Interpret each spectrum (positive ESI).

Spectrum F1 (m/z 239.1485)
73.0286 44 <C3H5O2+>
87.0440 6 <C4H7O2+>
89.0597 100 <C4H9O2+ (*CCOCCO)>
107.0700 4 <C4H11O3+ (*OCCOCCO)>
133.0858 44 <C6H13O3+ (*CCOCCOCCO)>
151.0963 5 <C6H15O4+ (*OCCOCCOCCO)>
177.1120 5 <C8H17O4+ (*CCOCCOCCOCCO)>
195.1225 28 <C8H19O5+>
223.1172 5 <C9H19O6+>
239.1499 5 <precursor>
-> [M+H]+ of C10H22O6, probably pentaethylene glycol, OCCOCCOCCOCCOCCO. Confidence 0.88. Eluted at 426 s.
Structure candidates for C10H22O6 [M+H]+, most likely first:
- pentaethylene glycol, OCCOCCOCCOCCOCCO (0.88)
- not listed (0.12)

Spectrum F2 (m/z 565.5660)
281.2944 29 <C18H37N2+>
282.2781 100 <C18H36NO+>
283.2820 8
299.3043 23 <C18H39N2O+>
309.3253 30 <C20H41N2+>
310.3092 88 <C20H40NO+>
311.3116 9
327.3363 28 <C20H43N2O+>
565.5661 9 <precursor>
-> Likely N-[2-(hexadecanoylamino)ethyl]octadecanamide, CCCCCCCCCCCCCCCCCC(=O)NCCNC(=O)CCCCCCCCCCCCCCC or a close isomer (C36H72N2O2, [M+H]+). Confidence 0.73. Eluted at 429 s.
Structure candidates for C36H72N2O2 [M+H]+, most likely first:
- N-[2-(hexadecanoylamino)ethyl]octadecanamide, CCCCCCCCCCCCCCCCCC(=O)NCCNC(=O)CCCCCCCCCCCCCCC (0.73)
- not listed (0.27)

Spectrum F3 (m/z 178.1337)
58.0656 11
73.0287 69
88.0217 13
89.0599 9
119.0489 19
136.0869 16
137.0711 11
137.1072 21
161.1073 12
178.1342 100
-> Composition C10H16N3+; not identified further. This ion alone may not settle the call. Eluted at 430 s.

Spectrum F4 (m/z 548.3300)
73.0287 100 <C3H5O2+>
77.9634 6
86.0270 5
89.0598 84 <C4H9O2+>
90.9769 6
133.0861 49 <C6H13O3+>
176.9065 6
177.1123 24 <C8H17O4+>
205.1072 8 <C9H17O5+>
449.8156 7
-> Likely formula C23H46O13 ([M+NH4]+, ion C23H50NO13+). Confidence 0.87. Eluted at 430 s.
Structure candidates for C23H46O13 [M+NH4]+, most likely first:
- O=COCCOCCOCCOCCOCCOCCOCCOCCOCCOCCOCCO (in silico) (0.20)
- not listed (0.80)

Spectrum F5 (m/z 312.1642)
73.0287 100 <C3H5O2+>
87.0441 16 <C4H7O2+>
89.0597 65 <C4H9O2+>
90.9767 4
133.0859 48 <C6H13O3+>
177.1124 9 <C8H17O4+>
184.8892 4
239.1485 39 <C10H23O6+>
267.1423 4 <C11H23O7+>
-> Likely formula C12H22O8 ([M+NH4]+, ion C12H26NO8+). Confidence 0.75. Eluted at 432 s.
Structure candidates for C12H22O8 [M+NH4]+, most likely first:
- O=COCCOCCOCCOCCOCCOC=O (in silico) (0.18)
- not listed (0.82)

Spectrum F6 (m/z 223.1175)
73.0286 100 <C3H5O2+>
87.0441 4
89.0597 58 <C4H9O2+>
107.0704 3
133.0859 19 <C6H13O3+>
151.0966 3
195.1228 10 <C8H19O5+>
-> Tentatively 2-[2-[2-(2-hydroxyethoxy)ethoxy]ethoxy]ethyl formate, O=COCCOCCOCCOCCO (C9H18O6, [M+H]+). Confidence 0.54. Eluted at 433 s.
Structure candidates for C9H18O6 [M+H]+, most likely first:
- 2-[2-[2-(2-hydroxyethoxy)ethoxy]ethoxy]ethyl formate, O=COCCOCCOCCOCCO (0.54)
- not listed (0.46)

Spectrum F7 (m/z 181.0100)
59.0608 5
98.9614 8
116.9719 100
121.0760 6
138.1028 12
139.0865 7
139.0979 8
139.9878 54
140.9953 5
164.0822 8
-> Reads as inorganic or metal-containing ion. This scan alone may not settle the call. Confidence 0.78. Eluted at 434 s.

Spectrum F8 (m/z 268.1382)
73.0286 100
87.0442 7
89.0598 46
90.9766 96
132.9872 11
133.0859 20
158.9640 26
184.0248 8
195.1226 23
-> Low-mass fragments fit 133.0859 C6H13O3+, 89.0598 C4H9O2+, 87.0442 C4H7O2+, 73.0286 C3H5O2+. Formula: undetermined. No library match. Eluted at 434 s.

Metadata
Source given for the study: environmental samples
MS platform: Q Exactive
Preparation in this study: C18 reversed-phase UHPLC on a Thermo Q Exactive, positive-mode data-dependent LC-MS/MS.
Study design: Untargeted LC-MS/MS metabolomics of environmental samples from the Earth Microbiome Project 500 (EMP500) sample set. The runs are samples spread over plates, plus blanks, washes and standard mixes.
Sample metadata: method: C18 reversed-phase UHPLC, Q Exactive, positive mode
Study: EMP 500 Metabolomics
